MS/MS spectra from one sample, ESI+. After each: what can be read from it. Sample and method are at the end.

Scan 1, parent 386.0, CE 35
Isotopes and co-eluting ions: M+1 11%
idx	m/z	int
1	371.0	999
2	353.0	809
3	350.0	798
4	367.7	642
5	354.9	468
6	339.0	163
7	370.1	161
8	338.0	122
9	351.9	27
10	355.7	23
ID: Reads as inorganic or metal-containing ion. Observed at 25.2 min.

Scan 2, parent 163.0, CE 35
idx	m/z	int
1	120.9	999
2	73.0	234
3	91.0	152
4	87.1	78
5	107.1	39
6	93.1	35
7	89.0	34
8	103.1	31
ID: Reads as inorganic or metal-containing ion. This scan alone may not settle the call. Observed at 29.7 min.

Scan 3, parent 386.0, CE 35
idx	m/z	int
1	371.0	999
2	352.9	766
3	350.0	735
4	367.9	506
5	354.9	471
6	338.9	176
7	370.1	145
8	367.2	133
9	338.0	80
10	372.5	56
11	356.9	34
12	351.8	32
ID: Reads as inorganic or metal-containing ion. Observed at 25.3 min.

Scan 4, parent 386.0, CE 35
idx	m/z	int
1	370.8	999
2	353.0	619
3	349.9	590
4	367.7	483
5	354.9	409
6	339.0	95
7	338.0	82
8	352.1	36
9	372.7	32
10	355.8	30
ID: Reads as inorganic or metal-containing ion. Observed at 25.2 min.

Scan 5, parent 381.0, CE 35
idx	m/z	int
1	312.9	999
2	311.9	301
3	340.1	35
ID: Reads as inorganic or metal-containing ion. Observed at 29.0 min.

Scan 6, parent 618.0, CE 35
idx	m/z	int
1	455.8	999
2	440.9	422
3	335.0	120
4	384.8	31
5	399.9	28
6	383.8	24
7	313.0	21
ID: Reads as inorganic or metal-containing ion. Observed at 29.7 min.

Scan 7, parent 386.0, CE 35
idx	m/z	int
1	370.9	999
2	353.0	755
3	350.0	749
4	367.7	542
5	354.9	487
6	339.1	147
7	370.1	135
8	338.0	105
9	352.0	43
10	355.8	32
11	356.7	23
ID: Reads as inorganic or metal-containing ion. Observed at 25.3 min.

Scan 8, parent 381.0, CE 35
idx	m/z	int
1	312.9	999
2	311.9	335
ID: Reads as inorganic or metal-containing ion. Observed at 26.7 min.

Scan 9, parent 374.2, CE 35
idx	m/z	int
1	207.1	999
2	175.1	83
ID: Tentative composition C20H24NO6+. Observed at 28.2 min.

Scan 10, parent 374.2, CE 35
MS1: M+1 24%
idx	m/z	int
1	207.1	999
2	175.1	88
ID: Tentative composition C20H24NO6+. This scan alone may not settle the call. Observed at 28.1 min.

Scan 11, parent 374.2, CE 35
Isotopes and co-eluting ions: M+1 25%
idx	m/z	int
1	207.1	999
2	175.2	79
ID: Tentative composition C20H24NO6+. This scan alone may not settle the call. Observed at 28.1 min.

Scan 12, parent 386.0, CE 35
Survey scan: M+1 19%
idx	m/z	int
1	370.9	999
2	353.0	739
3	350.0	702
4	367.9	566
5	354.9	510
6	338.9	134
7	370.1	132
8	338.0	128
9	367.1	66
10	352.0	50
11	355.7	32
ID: Reads as inorganic or metal-containing ion. Observed at 25.3 min.

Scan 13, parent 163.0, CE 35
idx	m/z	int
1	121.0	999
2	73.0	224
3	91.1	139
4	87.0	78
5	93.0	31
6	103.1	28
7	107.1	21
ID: Reads as inorganic or metal-containing ion. This scan alone may not settle the call. Observed at 29.7 min.

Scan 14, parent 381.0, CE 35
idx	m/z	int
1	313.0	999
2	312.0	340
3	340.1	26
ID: Reads as inorganic or metal-containing ion. Observed at 28.7 min.

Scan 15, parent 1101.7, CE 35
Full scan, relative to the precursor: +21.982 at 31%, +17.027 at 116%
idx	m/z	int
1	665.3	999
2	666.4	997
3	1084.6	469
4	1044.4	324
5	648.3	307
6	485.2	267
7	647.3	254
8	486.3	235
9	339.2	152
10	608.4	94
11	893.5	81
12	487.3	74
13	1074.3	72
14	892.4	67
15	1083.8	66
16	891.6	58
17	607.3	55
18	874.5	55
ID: [M+H]+ of C60H92N8O11; a weak lead is Aureobasidin A, CCC(C)C1NC(=O)C2CCCN2C(=O)C(Cc2ccccc2)N(C)C(=O)C(Cc2ccccc2)NC(=O)C(C(C)C)N(C)C(=O)C(C(C)CC)OC(=O)C(C(C)(C)O)N(C)C(=O)C(CC(C)C)NC(=O)C(C(C)C)N(C)C1=O or something close to it. Observed at 29.1 min.

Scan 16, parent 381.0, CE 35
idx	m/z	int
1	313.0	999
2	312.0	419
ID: Reads as inorganic or metal-containing ion. This scan alone may not settle the call. Observed at 26.3 min.

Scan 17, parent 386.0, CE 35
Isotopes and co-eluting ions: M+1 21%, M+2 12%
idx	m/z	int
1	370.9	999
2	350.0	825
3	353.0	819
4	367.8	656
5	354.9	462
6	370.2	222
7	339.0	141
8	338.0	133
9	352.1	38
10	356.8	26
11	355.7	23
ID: Reads as inorganic or metal-containing ion. This scan alone may not settle the call. Observed at 25.1 min.

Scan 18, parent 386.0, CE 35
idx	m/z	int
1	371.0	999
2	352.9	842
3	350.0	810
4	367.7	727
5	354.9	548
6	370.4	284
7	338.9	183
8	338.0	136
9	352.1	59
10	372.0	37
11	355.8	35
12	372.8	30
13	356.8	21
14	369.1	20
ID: Reads as inorganic or metal-containing ion. Observed at 25.1 min.

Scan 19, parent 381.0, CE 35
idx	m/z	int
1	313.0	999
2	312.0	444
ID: Reads as inorganic or metal-containing ion. Observed at 26.4 min.

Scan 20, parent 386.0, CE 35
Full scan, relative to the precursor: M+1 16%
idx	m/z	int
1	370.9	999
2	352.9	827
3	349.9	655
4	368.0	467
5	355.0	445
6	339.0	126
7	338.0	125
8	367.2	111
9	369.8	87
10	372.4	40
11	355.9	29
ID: Reads as inorganic or metal-containing ion. Observed at 25.2 min.

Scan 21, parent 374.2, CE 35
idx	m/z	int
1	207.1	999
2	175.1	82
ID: Tentative composition C20H24NO6+. This scan alone may not settle the call. Observed at 28.0 min.

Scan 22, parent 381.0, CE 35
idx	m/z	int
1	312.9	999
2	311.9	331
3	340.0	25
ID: Reads as inorganic or metal-containing ion. Observed at 29.2 min.

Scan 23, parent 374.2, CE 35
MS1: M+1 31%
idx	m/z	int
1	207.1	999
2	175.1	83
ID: Tentative composition C20H24NO6+. This scan alone may not settle the call. Observed at 28.1 min.

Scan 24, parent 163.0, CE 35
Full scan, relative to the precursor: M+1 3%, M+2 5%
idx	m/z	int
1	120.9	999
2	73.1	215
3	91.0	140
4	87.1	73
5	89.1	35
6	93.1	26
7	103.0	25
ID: Reads as inorganic or metal-containing ion. This scan alone may not settle the call. Observed at 29.7 min.

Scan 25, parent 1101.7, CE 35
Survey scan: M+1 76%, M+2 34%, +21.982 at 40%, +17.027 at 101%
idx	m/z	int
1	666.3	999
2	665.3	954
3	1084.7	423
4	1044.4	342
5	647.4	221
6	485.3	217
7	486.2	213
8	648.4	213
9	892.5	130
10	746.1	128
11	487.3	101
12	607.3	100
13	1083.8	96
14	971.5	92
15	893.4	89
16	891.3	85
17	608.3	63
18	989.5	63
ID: [M+H]+ of C60H92N8O11; a weak lead is Aureobasidin A, CCC(C)C1NC(=O)C2CCCN2C(=O)C(Cc2ccccc2)N(C)C(=O)C(Cc2ccccc2)NC(=O)C(C(C)C)N(C)C(=O)C(C(C)CC)OC(=O)C(C(C)(C)O)N(C)C(=O)C(CC(C)C)NC(=O)C(C(C)C)N(C)C1=O or something close to it. Observed at 29.0 min.

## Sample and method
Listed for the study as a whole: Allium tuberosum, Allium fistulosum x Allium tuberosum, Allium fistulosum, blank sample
Acquired on: LTQ-FT (Thermo Fisher Scientific)
This injection: cultivar: Nakamidori; tissue: leaf; organism: Allium fistulosum x Allium tuberosum
Title: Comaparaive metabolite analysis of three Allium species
